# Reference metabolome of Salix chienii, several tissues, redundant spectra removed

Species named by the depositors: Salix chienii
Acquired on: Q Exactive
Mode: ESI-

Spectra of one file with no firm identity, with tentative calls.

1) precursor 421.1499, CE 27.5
59.0137;107 [C2H3O2-], 71.0137;51 [C3H3O2-], 85.0294;24, 89.0245;37, 93.0345;67 [C6H5O-], 101.0241;42 [C4H5O3-], 109.0294;141 [C6H5O2-], 117.0346;231 [C8H5O-], 119.0500;73 [C8H7O-], 121.0296;64 [C7H5O2-], 135.0087;42, 145.0294;999 [C9H5O2-], 146.0328;44, 151.0036;34, 163.0401;99 [C9H7O3-], 179.9883;21, 215.0710;59 [C13H11O3-], 241.0506;30, 333.0071;57, 421.1510;391 [C21H25O9- precursor]
What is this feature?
Tentatively O=C(C=Cc1ccc(O)cc1)OC1C(OC2CC=CCC2O)OC(CO)C(O)C1O or a related isomer (C21H26O9, [M-H]-). Class: Cinnamic acids and derivatives.
Structure candidates for C21H26O9 [M-H]-, most likely first: O=C(C=Cc1ccc(O)cc1)OC1C(OC2CC=CCC2O)OC(CO)C(O)C1O: 0.18 | not listed: 0.82

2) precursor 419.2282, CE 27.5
59.0137;999 [C2H3O2-], 61.9883;32, 71.0137;62 [C3H3O2-], 85.0296;21, 89.0243;40 [C3H5O3-], 101.0242;47 [C4H5O3-], 107.0500;27, 113.0243;29, 151.0397;39, 160.0523;22, 161.0457;24, 175.0759;22, 213.0917;50 [C14H13O2-], 257.0815;27, 329.1388;67, 359.2069;54 [C18H31O7- (loss of C2H4O2)]
What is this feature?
Ion formula probably C20H35O9-.

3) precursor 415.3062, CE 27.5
59.0138;999 [C2H3O2-]
What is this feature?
Likely formula C23H44O6 ([M-H]-, ion C23H43O6-).

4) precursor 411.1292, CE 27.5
59.0137;77 [C2H3O2-], 93.0345;20, 96.9600;31, 108.0215;50, 117.0347;23, 125.0244;22, 133.0294;30, 145.0293;76 [C9H5O2-], 147.0454;37, 148.0529;999 [C9H8O2-•], 149.0560;50, 161.0246;59 [C9H5O3-], 163.0764;823 [C10H11O2-], 164.0797;49, 222.0926;20, 250.0867;38
Identity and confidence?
Likely formula C19H24O10 ([M-H]-, ion C19H23O10-).
Structure candidates for C19H24O10 [M-H]-, most likely first: C=CCc1ccc(OC2OC(COC(=O)CC(=O)O)C(O)C(O)C2O)c(OC)c1: 0.15 | not listed: 0.85

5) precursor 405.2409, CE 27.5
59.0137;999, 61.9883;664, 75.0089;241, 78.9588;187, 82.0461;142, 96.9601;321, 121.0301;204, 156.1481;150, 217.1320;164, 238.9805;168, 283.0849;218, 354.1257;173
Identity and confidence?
By mass alone: 75.0089 C2H3O3-, 59.0137 C2H3O2-.

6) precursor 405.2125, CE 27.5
59.0137;999 [C2H3O2-], 61.9883;76, 71.0137;99 [C3H3O2-], 73.0295;20, 85.0295;20, 89.0243;116 [C3H5O3-], 93.0343;27, 96.9601;36, 101.0243;47 [C4H5O3-], 113.0244;40 [C5H5O3-], 117.0346;28, 119.0347;51 [C4H7O4-], 137.0244;94 [C7H5O3-], 145.0293;98 [C9H5O2-], 151.0033;26, 161.0455;21, 171.1027;21, 179.0556;27, 257.0461;22, 317.0116;176, 343.2119;21, 345.1920;22
What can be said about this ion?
Likely formula C19H34O9 ([M-H]-, ion C19H33O9-).

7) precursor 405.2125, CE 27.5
59.0137;999 [C2H3O2-], 61.9883;76, 71.0137;99 [C3H3O2-], 73.0295;20, 85.0295;20, 89.0243;116 [C3H5O3-], 93.0343;27, 96.9601;36, 101.0243;47 [C4H5O3-], 113.0244;40 [C5H5O3-], 117.0346;28, 119.0347;51 [C4H7O4-], 137.0244;94 [C7H5O3-], 145.0293;98 [C9H5O2-], 151.0033;26, 161.0455;21, 171.1027;21, 179.0556;27, 257.0461;22, 317.0116;176, 343.2119;21, 345.1920;22
Annotation?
Likely formula C19H34O9 ([M-H]-, ion C19H33O9-).

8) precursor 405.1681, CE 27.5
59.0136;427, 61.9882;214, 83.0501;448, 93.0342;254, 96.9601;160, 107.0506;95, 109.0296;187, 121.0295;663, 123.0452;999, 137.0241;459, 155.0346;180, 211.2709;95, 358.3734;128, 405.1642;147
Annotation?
By mass alone: 109.0296 C6H5O2-, 107.0506 C7H7O-, 59.0136 C2H3O2-. Ranked ion formulas (unconfirmed): C20H25N2O7-, score 0.18.

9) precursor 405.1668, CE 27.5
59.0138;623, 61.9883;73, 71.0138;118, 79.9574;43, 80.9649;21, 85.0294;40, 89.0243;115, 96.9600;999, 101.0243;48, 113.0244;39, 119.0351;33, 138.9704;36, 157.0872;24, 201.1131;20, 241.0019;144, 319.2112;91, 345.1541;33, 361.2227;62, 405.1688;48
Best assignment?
By mass alone: 89.0243 C3H5O3-, 71.0138 C3H3O2-, 59.0138 C2H3O2-.

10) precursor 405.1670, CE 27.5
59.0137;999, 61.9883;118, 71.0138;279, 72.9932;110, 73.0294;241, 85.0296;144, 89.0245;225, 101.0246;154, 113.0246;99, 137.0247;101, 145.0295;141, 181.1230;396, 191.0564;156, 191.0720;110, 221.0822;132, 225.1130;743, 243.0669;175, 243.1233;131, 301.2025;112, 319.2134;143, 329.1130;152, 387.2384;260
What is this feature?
Ranked ion formulas (unconfirmed): C20H25N2O7-, score 0.66. If C20H25N2O7-: fragment formulas: 243.1233 C12H19O5-, 243.0669 C14H11O4-, 225.1130 C12H17O4-, 221.0822 C12H13O4-, 191.0720 C11H11O3-, 191.0564 C7H11O6-, 181.1230 C11H17O2-, 145.0295 C9H5O2-, 137.0247 C7H5O3-, 113.0246 C5H5O3-, 101.0246 C4H5O3-, 89.0245 C3H5O3-, 85.0296 C4H5O2-, 73.0294 C3H5O2-, 72.9932 C2HO3-, 71.0138 C3H3O2-, 59.0137 C2H3O2-.

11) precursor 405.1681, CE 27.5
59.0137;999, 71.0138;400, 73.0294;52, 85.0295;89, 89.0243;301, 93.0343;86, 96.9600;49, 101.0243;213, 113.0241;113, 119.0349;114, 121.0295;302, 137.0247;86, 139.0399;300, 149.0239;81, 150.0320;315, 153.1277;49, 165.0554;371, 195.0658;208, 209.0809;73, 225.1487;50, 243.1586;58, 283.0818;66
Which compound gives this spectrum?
By mass alone: 113.0241 C5H5O3-, 101.0243 C4H5O3-, 89.0243 C3H5O3-, 85.0295 C4H5O2-, 73.0294 C3H5O2-, 71.0138 C3H3O2-, 59.0137 C2H3O2-. Possible markers: 89.0243 (lactate).

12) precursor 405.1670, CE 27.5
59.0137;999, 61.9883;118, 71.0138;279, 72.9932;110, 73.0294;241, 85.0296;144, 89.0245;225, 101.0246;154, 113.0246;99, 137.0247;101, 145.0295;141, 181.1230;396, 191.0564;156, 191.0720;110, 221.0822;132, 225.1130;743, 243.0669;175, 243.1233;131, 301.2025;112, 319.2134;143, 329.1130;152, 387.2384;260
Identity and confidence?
Ranked ion formulas (unconfirmed): C20H25N2O7-, score 0.66. If C20H25N2O7-: main product ions: 243.1233 C12H19O5-, 243.0669 C14H11O4-, 225.1130 C12H17O4-, 221.0822 C12H13O4-, 191.0720 C11H11O3-, 191.0564 C7H11O6-, 181.1230 C11H17O2-, 145.0295 C9H5O2-, 137.0247 C7H5O3-, 113.0246 C5H5O3-, 101.0246 C4H5O3-, 89.0245 C3H5O3-, 85.0296 C4H5O2-, 73.0294 C3H5O2-, 72.9932 C2HO3-, 71.0138 C3H3O2-, 59.0137 C2H3O2-.

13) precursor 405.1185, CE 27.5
59.0137;138 [C2H3O2-], 61.9882;49, 65.0395;31, 91.0189;406, 96.9600;68, 108.0217;32, 109.0294;301 [C6H5O2-], 135.0087;999, 136.0116;34, 137.0242;58 [C7H5O3-], 153.0192;862 [C7H5O4-], 154.0226;32, 175.0400;35, 177.0190;28, 243.0657;129 [C14H11O4-], 297.0610;159 [C13H13O8-], 317.0127;33, 405.1226;123 [C20H21O9- precursor]
What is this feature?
Tentatively O=C(OCc1ccccc1)c1ccc(OC2OC(CO)C(O)C(O)C2O)cc1O or a related isomer (C20H22O9, [M-H]-).
Structure candidates for C20H22O9 [M-H]-, most likely first: O=C(OCc1ccccc1)c1c(O)cccc1OC1OC(CO)C(O)C(O)C1O: 0.30 | O=C(OCc1ccccc1)c1ccc(OC2OC(CO)C(O)C(O)C2O)cc1O: 0.03 | trichocarpin, O=C(OCc1ccccc1)c1cc(O)ccc1OC1OC(CO)C(O)C(O)C1O: 0.03 | not listed: 0.64

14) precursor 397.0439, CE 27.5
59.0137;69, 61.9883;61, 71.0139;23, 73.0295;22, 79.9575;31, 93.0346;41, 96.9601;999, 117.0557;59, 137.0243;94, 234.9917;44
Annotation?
Ranked ion formulas (unconfirmed): C13H17O12S-, score 0.88. The first would be C13H18O12S as [M-H]-. If C13H17O12S-: assigned ions: 234.9917 C7H7O7S-, 137.0243 C7H5O3-, 117.0557 C5H9O3-, 96.9601 HO4S-, 93.0346 C6H5O-, 59.0137 C2H3O2-.

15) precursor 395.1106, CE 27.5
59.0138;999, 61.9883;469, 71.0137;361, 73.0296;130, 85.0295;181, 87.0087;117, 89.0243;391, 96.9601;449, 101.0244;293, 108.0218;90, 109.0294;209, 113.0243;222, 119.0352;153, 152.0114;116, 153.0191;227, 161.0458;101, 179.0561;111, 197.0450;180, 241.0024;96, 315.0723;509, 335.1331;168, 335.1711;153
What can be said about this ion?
By mass alone: 113.0243 C5H5O3-, 101.0244 C4H5O3-, 89.0243 C3H5O3-, 87.0087 C3H3O3-, 85.0295 C4H5O2-, 73.0296 C3H5O2-, 71.0137 C3H3O2-, 59.0138 C2H3O2-. Possible markers: 113.0243 (hexuronic acid or hexose fragment), 89.0243 (lactate). Ranked ion formulas (unconfirmed): C18H23N2O4S2-, score 0.50; C17H19N2O9-, score 0.22.
